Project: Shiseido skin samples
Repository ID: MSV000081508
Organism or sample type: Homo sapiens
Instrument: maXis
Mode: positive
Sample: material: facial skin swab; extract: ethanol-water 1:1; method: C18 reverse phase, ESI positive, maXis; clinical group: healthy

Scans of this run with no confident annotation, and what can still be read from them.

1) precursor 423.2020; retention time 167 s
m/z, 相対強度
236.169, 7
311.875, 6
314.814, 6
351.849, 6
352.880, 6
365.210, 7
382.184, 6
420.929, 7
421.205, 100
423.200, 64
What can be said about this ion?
Best ion formula, uncertain: C17H36KO9+. Another ion of the same compound would help confirm this. Some main peaks are unassigned, so the spectrum may be mixed.

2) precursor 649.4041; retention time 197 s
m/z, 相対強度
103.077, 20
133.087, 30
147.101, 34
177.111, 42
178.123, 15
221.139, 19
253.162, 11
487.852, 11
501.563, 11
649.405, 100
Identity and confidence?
Best ion formula, uncertain: C29H61O15+. Another ion of the same compound would help confirm this.

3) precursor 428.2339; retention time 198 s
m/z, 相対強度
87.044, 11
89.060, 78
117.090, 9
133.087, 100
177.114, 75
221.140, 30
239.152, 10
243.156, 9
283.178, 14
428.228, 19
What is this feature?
Fragments with one fitting formula: 89.060 C4H9O2+, 87.044 C4H7O2+.

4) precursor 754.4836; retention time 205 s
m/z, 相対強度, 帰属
103.075, 10, C5H11O2+
131.072, 5, C6H11O3+
133.086, 13, C6H13O3+
147.103, 14, C7H15O3+
175.089, 4, 
177.111, 12, C8H17O4+
239.144, 4, C17H19O+
649.669, 4, 
737.449, 24, C33H69O17+ loss of NH3
754.477, 100, precursor
What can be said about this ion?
[M+NH4]+ of C33H68O17, probably COCCOCCOCCOCCOCCOCCOCCOCCOCCOCCOCCOCCOCCOCCOCCOCCO. (p = 0.73).
Ranked candidates for C33H68O17 [M+NH4]+: COCCOCCOCCOCCOCCOCCOCCOCCOCCOCCOCCOCCOCCOCCOCCOCCO, p=73% | not listed, p=27%

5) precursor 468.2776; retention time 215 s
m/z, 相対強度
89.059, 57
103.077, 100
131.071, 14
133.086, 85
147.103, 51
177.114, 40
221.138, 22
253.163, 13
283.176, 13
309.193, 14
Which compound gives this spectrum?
Candidate ion formulas, none certain: C25H42NO5S+ (93% of fragment height). Fragments with one fitting formula: 89.059 C4H9O2+.

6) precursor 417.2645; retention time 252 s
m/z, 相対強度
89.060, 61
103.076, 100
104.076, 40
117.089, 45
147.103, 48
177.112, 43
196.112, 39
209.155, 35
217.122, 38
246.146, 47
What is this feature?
Fragments with one fitting formula: 89.060 C4H9O2+.

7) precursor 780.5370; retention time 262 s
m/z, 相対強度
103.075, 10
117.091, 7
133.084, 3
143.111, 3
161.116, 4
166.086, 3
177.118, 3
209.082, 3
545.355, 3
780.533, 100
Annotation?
No confident match or formula.

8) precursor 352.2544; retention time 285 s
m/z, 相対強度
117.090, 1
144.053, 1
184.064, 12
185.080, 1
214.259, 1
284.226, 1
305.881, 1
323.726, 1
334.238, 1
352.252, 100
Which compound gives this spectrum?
Candidate ion formulas, none certain: C17H38NO4S+ (53% of fragment height).

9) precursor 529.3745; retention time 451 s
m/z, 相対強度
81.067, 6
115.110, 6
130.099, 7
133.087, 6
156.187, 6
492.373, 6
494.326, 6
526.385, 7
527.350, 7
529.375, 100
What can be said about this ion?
Ion formula C27H54NaO8+; adduct and structure open. Another ion of the same compound would help confirm this.
